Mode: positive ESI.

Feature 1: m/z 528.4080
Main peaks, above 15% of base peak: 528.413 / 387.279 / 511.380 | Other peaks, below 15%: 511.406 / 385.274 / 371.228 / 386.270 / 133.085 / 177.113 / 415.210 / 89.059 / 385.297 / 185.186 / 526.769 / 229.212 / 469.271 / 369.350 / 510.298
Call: Ion formula probably C26H58NO9+. This scan alone may not settle the call. RT 1.2 min.

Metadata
Organism: Mus musculus
Run details: treatment: high-fat diet plus streptozotocin, diet reversed to control; time: 24 weeks of age; strain: C57BL/6; material: plasma
Study: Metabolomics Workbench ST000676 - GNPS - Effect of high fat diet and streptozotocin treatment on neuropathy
